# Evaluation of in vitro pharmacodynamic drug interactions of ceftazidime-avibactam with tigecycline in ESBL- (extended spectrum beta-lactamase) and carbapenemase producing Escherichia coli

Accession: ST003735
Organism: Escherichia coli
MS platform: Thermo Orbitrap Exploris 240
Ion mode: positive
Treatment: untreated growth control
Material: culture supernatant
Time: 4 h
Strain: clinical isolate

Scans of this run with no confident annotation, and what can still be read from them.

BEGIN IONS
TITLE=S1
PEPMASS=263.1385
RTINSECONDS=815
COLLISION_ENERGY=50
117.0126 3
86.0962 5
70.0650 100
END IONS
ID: Best ion formula, uncertain: C14H19N2O3+.
Ranked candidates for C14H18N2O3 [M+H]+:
  29% Prolylyphenylalanine, O=C(O)C(Cc1ccccc1)NC(=O)C1CCCN1
  71% none of these
Assigned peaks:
  70.0650 = C4H8N+
  86.0962 = C5H12N+

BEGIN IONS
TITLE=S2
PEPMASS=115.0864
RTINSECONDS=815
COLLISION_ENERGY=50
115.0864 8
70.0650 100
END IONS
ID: Composition C5H11N2O+; not identified further. Class: Carboxylic acids and derivatives.
Ranked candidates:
  30% Ornithine, NCCCC(N)C(=O)O as [M+H-H2O]+
  19% 2-(aziridin-1-yl)propanamide, CC(C(N)=O)N1CC1 as [M+H]+
  16% prolinamide, NC(=O)C1CCCN1 as [M+H]+
  35% none of these
Assigned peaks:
  70.0650 = C4H8N+
  115.0864 = precursor

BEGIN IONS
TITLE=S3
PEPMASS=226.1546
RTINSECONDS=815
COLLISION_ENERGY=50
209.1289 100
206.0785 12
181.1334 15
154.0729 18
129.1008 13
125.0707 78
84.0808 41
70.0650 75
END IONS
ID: Likely formula C11H19N3O2 ([M+H]+, ion C11H20N3O2+). Class: Carboxylic acids and derivatives.
Ranked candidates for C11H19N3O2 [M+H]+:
  30% NCCCCC1NC(=O)C2CCCN2C1=O
  70% none of these
Assigned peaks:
  70.0650 = C4H8N+
  84.0808 = C5H10N+
  125.0707 = C6H9N2O+
  154.0729 = C7H10N2O2+•
  181.1334 = C10H17N2O+
  209.1289 = C11H17N2O2+
